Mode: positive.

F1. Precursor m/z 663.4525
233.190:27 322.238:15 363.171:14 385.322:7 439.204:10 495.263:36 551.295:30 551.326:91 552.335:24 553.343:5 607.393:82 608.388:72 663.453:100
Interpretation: Composition C42H64O4P+; not identified further. This scan alone may not settle the call. RT 23.9 min.

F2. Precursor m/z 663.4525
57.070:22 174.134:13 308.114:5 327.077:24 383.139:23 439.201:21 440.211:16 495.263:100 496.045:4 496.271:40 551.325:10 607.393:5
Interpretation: Composition C42H64O4P+; not identified further. This scan alone may not settle the call. RT 23.9 min.

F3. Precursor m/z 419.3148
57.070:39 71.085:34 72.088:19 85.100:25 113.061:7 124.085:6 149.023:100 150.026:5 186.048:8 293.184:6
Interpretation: Likely formula C26H42O4 ([M+H]+, ion C26H43O4+). Likely class: Benzene and substituted derivatives. This scan alone may not settle the call. (p = 0.81). RT 24.0 min.
Peak formulas, by exact mass: m/z 57.070 C4H9+; m/z 71.085 C5H11+; m/z 113.061 C6H9O2+; m/z 149.023 C8H5O3+

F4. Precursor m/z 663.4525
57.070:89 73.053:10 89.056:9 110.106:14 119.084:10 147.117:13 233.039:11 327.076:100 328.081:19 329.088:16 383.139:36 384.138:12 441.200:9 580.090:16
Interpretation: Composition C42H64O4P+; not identified further. This scan alone may not settle the call. RT 24.0 min.

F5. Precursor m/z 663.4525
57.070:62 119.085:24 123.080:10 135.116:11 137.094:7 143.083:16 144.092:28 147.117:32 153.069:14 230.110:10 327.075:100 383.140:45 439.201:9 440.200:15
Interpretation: Composition C42H64O4P+; not identified further. This scan alone may not settle the call. (p = 0.95). RT 24.0 min.
Peak formulas, by exact mass: m/z 57.070 C4H9+; m/z 119.085 C9H11+; m/z 123.080 C8H11O+; m/z 147.117 C11H15+; m/z 153.069 C5H14O3P+; m/z 383.140 C22H24O4P+

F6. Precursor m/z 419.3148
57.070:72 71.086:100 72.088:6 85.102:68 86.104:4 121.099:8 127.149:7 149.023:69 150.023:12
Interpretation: By mass alone: 127.149 C9H19+, 85.102 C6H13+, 71.086 C5H11+, 57.070 C4H9+. Formula: undetermined. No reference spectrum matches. RT 23.9 min.

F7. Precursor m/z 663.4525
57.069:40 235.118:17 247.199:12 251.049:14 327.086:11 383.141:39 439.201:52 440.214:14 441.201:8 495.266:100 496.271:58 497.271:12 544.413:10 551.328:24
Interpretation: Likely Tris(2,4-di-tert-butylphenyl)phosphate, CC(C)(C)c1ccc(OP(=O)(Oc2ccc(C(C)(C)C)cc2C(C)(C)C)Oc2ccc(C(C)(C)C)cc2C(C)(C)C)c(C(C)(C)C)c1 or a close isomer (C42H63O4P, [M+H]+). Likely class: Organic phosphoric acids and derivatives. (p = 0.72). RT 24.0 min.
Chance of each structure for C42H63O4P [M+H]+: Tris(2,4-di-tert-butylphenyl)phosphate, CC(C)(C)c1ccc(OP(=O)(Oc2ccc(C(C)(C)C)cc2C(C)(C)C)Oc2ccc(C(C)(C)C)cc2C(C)(C)C)c(C(C)(C)C)c1 0.45; not listed 0.55
Peak formulas, by exact mass: m/z 57.069 C4H9+; m/z 383.141 C22H24O4P+; m/z 440.214 C26H33O4P+•; m/z 495.266 C30H40O4P+ (loss of C12H24); m/z 551.328 C34H48O4P+ (loss of C8H16)

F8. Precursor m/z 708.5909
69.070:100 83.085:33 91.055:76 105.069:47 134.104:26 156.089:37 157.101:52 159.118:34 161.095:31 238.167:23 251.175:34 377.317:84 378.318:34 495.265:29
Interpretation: Tentative composition C46H78NO4+. This scan alone may not settle the call. RT 23.9 min.

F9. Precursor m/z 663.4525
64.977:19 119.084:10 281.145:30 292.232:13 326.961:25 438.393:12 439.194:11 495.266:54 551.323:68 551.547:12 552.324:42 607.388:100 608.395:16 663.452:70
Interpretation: Composition C42H64O4P+; not identified further. This scan alone may not settle the call. RT 23.9 min.

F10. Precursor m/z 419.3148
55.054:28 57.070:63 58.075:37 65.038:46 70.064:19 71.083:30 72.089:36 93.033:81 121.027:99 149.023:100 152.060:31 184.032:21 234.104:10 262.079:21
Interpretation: By mass alone: 65.038 C5H5+, 57.070 C4H9+, 55.054 C4H7+. Formula: undetermined. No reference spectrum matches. RT 24.0 min.

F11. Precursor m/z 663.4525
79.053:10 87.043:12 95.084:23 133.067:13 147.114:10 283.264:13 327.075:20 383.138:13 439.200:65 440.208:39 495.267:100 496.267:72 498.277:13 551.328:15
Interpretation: Tentatively Tris(2,4-di-tert-butylphenyl)phosphate, CC(C)(C)c1ccc(OP(=O)(Oc2ccc(C(C)(C)C)cc2C(C)(C)C)Oc2ccc(C(C)(C)C)cc2C(C)(C)C)c(C(C)(C)C)c1 or a related isomer (C42H63O4P, [M+H]+). RT 23.9 min.

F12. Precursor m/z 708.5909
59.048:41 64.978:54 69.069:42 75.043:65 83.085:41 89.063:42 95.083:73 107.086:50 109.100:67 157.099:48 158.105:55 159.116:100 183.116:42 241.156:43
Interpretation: Tentative composition C46H78NO4+. This scan alone may not settle the call. RT 24.0 min.

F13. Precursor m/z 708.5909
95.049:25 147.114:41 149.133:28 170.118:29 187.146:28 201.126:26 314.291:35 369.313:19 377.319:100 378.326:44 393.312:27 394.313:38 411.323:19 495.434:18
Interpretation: Tentative composition C46H78NO4+. This scan alone may not settle the call. RT 24.0 min.

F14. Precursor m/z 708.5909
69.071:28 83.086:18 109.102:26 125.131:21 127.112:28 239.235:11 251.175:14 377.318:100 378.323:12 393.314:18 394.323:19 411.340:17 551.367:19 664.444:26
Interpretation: Tentative composition C46H78NO4+. This scan alone may not settle the call. RT 24.0 min.

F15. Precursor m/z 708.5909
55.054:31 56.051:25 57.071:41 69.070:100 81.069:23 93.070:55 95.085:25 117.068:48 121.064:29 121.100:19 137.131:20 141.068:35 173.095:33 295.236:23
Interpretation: Tentative composition C46H78NO4+. This scan alone may not settle the call. (p = 0.75). RT 24.0 min.
Peak formulas, by exact mass: m/z 55.054 C4H7+; m/z 57.071 C4H9+; m/z 69.070 C5H9+; m/z 93.070 C7H9+; m/z 95.085 C7H11+; m/z 121.064 C8H9O+

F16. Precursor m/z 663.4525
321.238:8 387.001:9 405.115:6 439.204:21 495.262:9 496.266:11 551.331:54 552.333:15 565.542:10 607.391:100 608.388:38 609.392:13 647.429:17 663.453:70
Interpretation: Likely formula C42H63O4P ([M+H]+, ion C42H64O4P+). Likely class: Organic phosphoric acids and derivatives. This scan alone may not settle the call. (p = 0.90). RT 24.0 min.
Chance of each structure for C42H63O4P [M+H]+: Tris(2,4-di-tert-butylphenyl)phosphate, CC(C)(C)c1ccc(OP(=O)(Oc2ccc(C(C)(C)C)cc2C(C)(C)C)Oc2ccc(C(C)(C)C)cc2C(C)(C)C)c(C(C)(C)C)c1 0.25; tris[2-(2,4,4-trimethylpentan-2-yl)phenyl] phosphate, CC(C)(C)CC(C)(C)c1ccccc1OP(=O)(Oc1ccccc1C(C)(C)CC(C)(C)C)Oc1ccccc1C(C)(C)CC(C)(C)C 0.04; tris[4-(2,4,4-trimethylpentan-2-yl)phenyl] phosphate, CC(C)(C)CC(C)(C)c1ccc(OP(=O)(Oc2ccc(C(C)(C)CC(C)(C)C)cc2)Oc2ccc(C(C)(C)CC(C)(C)C)cc2)cc1 0.03; not listed 0.68
Peak formulas, by exact mass: m/z 439.204 C26H32O4P+; m/z 551.331 C34H48O4P+ (loss of C8H16); m/z 607.391 C38H56O4P+ (loss of C4H8); m/z 663.453 precursor

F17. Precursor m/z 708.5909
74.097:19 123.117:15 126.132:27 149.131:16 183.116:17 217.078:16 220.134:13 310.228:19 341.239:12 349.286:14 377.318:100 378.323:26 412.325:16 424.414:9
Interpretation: Tentative composition C46H78NO4+. This scan alone may not settle the call. RT 24.0 min.

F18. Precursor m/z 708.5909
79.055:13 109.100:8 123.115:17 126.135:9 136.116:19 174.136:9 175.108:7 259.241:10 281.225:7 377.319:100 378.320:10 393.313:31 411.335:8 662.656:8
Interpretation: Tentative composition C46H78NO4+. This scan alone may not settle the call. RT 23.9 min.

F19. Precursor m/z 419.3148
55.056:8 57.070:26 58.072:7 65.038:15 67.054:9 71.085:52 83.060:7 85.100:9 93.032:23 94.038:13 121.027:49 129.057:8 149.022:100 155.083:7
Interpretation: Composition C26H43O4+; not identified further. This scan alone may not settle the call. RT 24.0 min.

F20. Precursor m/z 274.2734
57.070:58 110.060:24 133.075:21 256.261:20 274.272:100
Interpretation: By mass alone: 57.070 C4H9+. Formula: undetermined. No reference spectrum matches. RT 23.9 min.

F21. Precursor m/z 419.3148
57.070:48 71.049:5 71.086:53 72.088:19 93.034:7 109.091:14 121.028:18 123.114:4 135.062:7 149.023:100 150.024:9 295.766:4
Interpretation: Candidate ion formulas, none certain: C26H43O4+ (51% of fragment height). If right, neutral C26H42O4, [M+H]+. Assuming C26H43O4+: peaks explained: 149.023 C8H5O3+, 93.034 C6H5O+, 71.086 C5H11+, 71.049 C4H7O+, 57.070 C4H9+. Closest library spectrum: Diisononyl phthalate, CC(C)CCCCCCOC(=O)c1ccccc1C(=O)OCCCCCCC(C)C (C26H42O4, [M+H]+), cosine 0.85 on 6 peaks; too weak to name it. RT 23.9 min.

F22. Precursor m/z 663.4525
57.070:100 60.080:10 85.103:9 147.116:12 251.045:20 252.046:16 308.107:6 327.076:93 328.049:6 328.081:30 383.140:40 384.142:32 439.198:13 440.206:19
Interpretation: Composition C42H64O4P+; not identified further. This scan alone may not settle the call. RT 23.9 min.

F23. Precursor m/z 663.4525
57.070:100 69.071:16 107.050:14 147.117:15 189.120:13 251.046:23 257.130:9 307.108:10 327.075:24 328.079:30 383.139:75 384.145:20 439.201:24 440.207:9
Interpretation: Composition C42H64O4P+; not identified further. This scan alone may not settle the call. RT 23.9 min.

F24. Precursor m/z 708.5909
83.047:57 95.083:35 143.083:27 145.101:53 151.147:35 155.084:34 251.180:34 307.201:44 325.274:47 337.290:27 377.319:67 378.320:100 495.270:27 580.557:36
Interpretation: Tentative composition C46H78NO4+. This scan alone may not settle the call. RT 24.0 min.

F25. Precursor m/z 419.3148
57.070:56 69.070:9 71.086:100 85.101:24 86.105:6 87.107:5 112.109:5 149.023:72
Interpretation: By mass alone: 85.101 C6H13+, 71.086 C5H11+, 69.070 C5H9+, 57.070 C4H9+. Formula: undetermined. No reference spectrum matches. RT 24.1 min.

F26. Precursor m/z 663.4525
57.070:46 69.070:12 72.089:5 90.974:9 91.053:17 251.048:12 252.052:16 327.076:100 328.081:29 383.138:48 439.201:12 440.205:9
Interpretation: Composition C42H64O4P+; not identified further. This scan alone may not settle the call. RT 23.9 min.

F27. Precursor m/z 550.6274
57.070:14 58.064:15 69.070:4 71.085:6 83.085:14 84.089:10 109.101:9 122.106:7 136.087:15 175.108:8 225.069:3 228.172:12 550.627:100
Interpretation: By mass alone: 136.087 C7H10N3+, 109.101 C8H13+, 83.085 C6H11+, 71.085 C5H11+, 69.070 C5H9+, 57.070 C4H9+. Formula: undetermined. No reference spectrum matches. RT 23.9 min.

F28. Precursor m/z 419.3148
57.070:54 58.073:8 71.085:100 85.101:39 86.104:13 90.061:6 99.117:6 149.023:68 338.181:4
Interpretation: Tentatively Diisononyl phthalate, CC(C)CCCCCCOC(=O)c1ccccc1C(=O)OCCCCCCC(C)C or a related isomer (C26H42O4, [M+H]+). Likely class: Benzene and substituted derivatives. This scan alone may not settle the call. (p = 0.65). RT 23.9 min.
Chance of each structure for C26H42O4 [M+H]+: Diisononyl phthalate, CC(C)CCCCCCOC(=O)c1ccccc1C(=O)OCCCCCCC(C)C 0.34; Bis(3,5,5-trimethylhexyl) phthalate, CC(CCOC(=O)c1ccccc1C(=O)OCCC(C)CC(C)(C)C)CC(C)(C)C 0.08; CC(C)CCCCCCCOC(=O)c1ccccc1C(=O)OCCCCCC(C)C 0.06; Dinonyl phthalate, CCCCCCCCCOC(=O)c1ccccc1C(=O)OCCCCCCCCC 0.03; bis(2,6-dimethylheptyl) benzene-1,2-dicarboxylate, CC(C)CCCC(C)COC(=O)c1ccccc1C(=O)OCC(C)CCCC(C)C 0.03; not listed 0.46
Peak formulas, by exact mass: m/z 57.070 C4H9+; m/z 71.085 C5H11+; m/z 85.101 C6H13+; m/z 99.117 C7H15+; m/z 149.023 C8H5O3+

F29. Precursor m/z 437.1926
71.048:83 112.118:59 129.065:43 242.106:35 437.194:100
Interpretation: Tentative composition C24H30NaO6+. This scan alone may not settle the call. RT 23.9 min.

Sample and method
Sample origin: Tolypocladium inflatum
MS platform: 6545 Q-TOF LC/MS
Preparation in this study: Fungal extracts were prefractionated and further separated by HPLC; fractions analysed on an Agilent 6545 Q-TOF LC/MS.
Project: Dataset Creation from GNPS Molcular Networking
